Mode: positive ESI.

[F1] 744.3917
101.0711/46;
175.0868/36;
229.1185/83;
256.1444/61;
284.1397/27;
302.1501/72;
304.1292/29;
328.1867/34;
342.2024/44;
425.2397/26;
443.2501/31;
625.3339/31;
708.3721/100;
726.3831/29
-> Best ion formula, uncertain: C36H54N7O10+. Observed at 6.4 min.

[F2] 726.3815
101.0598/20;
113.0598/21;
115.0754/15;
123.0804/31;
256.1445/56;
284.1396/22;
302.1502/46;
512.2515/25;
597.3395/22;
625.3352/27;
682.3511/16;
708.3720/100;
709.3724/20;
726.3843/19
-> Best ion formula, uncertain: C36H52N7O9+. Another ion of the same compound would help confirm this. Observed at 6.4 min.

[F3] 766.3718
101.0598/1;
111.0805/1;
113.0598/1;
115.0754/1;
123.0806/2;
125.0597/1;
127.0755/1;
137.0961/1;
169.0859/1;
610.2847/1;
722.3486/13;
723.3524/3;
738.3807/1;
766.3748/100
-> Best ion formula, uncertain: C36H53N7NaO10+. Another ion of the same compound would help confirm this. Observed at 6.4 min.

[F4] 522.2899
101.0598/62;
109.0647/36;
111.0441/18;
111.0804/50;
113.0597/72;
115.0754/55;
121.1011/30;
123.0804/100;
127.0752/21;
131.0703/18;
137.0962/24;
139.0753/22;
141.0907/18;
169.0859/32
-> Likely formula C24H40O11 ([M+NH4]+, ion C24H44NO11+). Observed at 6.9 min.

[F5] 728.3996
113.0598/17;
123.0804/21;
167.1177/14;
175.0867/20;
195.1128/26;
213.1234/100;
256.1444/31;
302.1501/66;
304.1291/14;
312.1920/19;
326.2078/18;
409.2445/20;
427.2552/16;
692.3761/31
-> Candidate ion formulas, none certain: C35H58N3O13+ (score 0.11, explains 96%). Fragments with one fitting formula: 123.0804 C8H11O+, 113.0598 C6H9O2+. Observed at 7.1 min.

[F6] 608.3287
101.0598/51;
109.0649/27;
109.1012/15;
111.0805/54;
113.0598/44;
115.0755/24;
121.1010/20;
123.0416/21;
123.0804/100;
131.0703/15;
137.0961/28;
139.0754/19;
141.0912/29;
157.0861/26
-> Fragments with one fitting formula: 123.0804 C8H11O+, 111.0805 C7H11O+, 101.0598 C5H9O2+. Observed at 7.6 min.

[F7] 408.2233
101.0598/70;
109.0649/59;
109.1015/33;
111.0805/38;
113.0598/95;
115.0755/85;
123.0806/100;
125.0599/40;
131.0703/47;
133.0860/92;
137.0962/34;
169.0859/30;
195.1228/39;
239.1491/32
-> Likely formula C18H30O9 ([M+NH4]+, ion C18H34NO9+). Observed at 7.8 min.

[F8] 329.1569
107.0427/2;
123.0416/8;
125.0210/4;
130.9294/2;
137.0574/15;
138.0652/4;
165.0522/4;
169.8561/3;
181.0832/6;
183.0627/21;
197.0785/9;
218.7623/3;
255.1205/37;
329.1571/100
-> Likely formula C14H26O7 ([M+Na]+, ion C14H26NaO7+). This scan alone may not settle the call. Observed at 10.4 min.

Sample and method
Organism or sample type: Streptomyces sp. YR375
Mass spectrometer: Q Exactive
Study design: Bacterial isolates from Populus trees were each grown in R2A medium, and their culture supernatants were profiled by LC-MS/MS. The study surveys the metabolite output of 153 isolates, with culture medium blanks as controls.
Material: culture supernatant
Medium: R2A
Strain: Streptomyces sp. YR375
Method: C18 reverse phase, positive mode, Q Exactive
Extract: methanol-water (1:1)
Study: Populus trees 153 microbial isolates
Repository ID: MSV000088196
